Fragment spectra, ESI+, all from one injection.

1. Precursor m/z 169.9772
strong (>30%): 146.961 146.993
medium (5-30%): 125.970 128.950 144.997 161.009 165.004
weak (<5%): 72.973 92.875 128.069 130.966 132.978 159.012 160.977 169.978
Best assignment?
Likely inorganic or metal-containing ion. A better scan would help confirm this. RT = 0.8 min

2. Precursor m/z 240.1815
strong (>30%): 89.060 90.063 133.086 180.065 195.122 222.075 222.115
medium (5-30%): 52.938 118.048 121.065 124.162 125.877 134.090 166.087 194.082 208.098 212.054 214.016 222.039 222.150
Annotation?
Unassigned. RT = 0.7 min

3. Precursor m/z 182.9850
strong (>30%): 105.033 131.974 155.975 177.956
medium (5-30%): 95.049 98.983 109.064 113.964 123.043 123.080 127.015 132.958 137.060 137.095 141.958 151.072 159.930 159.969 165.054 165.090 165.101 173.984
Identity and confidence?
Reads as iron adduct ion (FeC5H7N2O2+). RT = 1.1 min

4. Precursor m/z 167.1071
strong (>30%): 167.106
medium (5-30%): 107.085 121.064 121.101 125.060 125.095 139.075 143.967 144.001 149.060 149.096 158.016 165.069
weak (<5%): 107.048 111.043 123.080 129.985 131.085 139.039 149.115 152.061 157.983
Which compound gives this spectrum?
Ion C10H15O2+, likely [M+H]+ of C10H14O2; structure open. RT = 0.8 min.
Peak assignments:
107.048 C7H7O+ (loss of C3H8O)
107.085 C8H11+ (loss of C2H4O2)
111.043 C6H7O2+ (loss of C4H8)
121.064 C8H9O+ (loss of C2H6O)
121.101 C9H13+ (loss of CH2O2)
123.080 C8H11O+ (loss of C2H4O)
125.060 C7H9O2+ (loss of C3H6)
125.095 C8H13O+ (loss of C2H2O)
131.085 C10H11+ (loss of 2 H2O)
139.075 C8H11O2+ (loss of C2H4)
149.096 C10H13O+ (loss of H2O)
167.106 C10H15O2+ precursor
Ranked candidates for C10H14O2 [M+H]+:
0.06 Camphorquinone, CC12CCC(C(=O)C1=O)C2(C)C
0.04 C=C(C)C1CC(=O)C2(C)OC2C1
0.90 other

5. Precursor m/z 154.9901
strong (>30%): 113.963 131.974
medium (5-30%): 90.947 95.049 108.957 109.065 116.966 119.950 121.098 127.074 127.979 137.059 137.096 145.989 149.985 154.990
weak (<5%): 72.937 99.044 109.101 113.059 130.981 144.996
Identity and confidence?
Likely inorganic or metal-containing ion. RT = 0.7 min

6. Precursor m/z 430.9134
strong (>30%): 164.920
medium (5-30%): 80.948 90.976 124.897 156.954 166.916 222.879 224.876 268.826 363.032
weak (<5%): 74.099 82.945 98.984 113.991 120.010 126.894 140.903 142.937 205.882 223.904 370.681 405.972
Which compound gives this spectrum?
Likely inorganic or metal-containing ion. RT = 0.6 min

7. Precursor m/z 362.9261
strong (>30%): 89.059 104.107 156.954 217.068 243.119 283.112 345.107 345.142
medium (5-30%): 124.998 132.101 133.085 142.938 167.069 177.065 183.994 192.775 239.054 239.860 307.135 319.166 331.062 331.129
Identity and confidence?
Likely inorganic or metal-containing ion. A better scan would help confirm this. RT = 0.6 min

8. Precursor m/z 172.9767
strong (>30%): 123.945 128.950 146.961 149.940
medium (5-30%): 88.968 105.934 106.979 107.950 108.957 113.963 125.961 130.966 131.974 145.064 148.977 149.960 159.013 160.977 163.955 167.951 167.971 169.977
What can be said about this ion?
Likely inorganic or metal-containing ion. RT = 0.8 min

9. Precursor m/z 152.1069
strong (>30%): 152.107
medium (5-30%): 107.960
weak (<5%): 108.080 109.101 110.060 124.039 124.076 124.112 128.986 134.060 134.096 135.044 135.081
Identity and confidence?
The ion is C9H14NO+. RT = 1.0 min.
Peak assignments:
108.080 C7H10N+ (loss of C2H4O)
109.101 C8H13+ (loss of HNCO)
110.060 C6H8NO+ (loss of C3H6)
124.076 C7H10NO+ (loss of C2H4)
124.112 C8H14N+ (loss of CO)
134.096 C9H12N+ (loss of H2O)
135.081 C9H11O+ (loss of NH3)
152.107 C9H14NO+ precursor
Ranked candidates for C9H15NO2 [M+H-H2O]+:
0.16 2-(2,3,5,6,7,8-hexahydro-1H-pyrrolizin-1-yl)acetic acid, O=C(O)CC1CCN2CCCC12
0.84 other

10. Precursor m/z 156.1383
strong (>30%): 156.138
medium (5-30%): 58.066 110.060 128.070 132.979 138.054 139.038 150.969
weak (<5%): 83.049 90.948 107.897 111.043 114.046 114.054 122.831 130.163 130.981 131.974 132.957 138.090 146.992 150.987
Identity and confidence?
Best ion formula, uncertain: C9H18NO+. A better scan would help confirm this. RT = 0.9 min

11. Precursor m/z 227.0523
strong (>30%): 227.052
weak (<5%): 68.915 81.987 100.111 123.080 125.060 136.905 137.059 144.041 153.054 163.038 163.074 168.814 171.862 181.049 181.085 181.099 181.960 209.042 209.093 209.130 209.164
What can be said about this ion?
Losses from the precursor: H2O to 209.042. Fragments with one fitting formula: 125.060 C7H9O2+. RT = 1.0 min

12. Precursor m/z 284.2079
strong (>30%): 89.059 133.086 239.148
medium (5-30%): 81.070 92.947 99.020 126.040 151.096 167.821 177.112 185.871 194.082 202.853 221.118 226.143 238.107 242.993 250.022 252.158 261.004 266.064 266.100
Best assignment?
Fragments with one fitting formula: 81.070 C6H9+. RT = 0.7 min

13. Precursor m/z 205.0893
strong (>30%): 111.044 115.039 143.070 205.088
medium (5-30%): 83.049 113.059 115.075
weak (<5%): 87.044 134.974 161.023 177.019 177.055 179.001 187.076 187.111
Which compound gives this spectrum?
Best ion formula, uncertain: C9H17O3S+. RT = 0.9 min.
Peak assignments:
83.049 C5H7O+ (loss of C4H10O2S)
87.044 C4H7O2+ (loss of C5H10OS)
111.044 C6H7O2+ (loss of C3H10OS)
113.059 C6H9O2+ (loss of C3H8OS)
115.039 C5H7O3+ (loss of C4H10S)
115.075 C6H11O2+ (loss of C3H6OS)
143.070 C7H11O3+ (loss of C2H6S)
205.088 C9H17O3S+ precursor
Ranked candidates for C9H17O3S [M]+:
0.14 COC(=O)CCC(=O)CC[S+](C)C (in silico)
0.86 other

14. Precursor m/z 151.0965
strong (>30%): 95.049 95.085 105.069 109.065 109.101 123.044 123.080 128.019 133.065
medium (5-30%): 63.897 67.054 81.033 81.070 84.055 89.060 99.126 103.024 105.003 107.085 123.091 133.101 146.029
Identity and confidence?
The ion is C6H15O4+. A better scan would help confirm this. RT = 1.0 min

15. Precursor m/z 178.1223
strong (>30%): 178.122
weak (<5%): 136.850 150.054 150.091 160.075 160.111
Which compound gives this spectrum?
Ion C11H16NO+, likely [M+H]+ of C11H15NO; structure open. RT = 0.6 min

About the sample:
Source given for the study: environmental samples
Instrument: LTQ Orbitrap Elite
Preparation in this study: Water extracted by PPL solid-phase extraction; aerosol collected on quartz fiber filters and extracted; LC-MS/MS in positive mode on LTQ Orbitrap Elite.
Latitude and longitude as deposited: 32.54 N, 117.12 W
Material: aerosol
Site: Border Field
Method: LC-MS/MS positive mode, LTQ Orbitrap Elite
Setting: coastal air
Project: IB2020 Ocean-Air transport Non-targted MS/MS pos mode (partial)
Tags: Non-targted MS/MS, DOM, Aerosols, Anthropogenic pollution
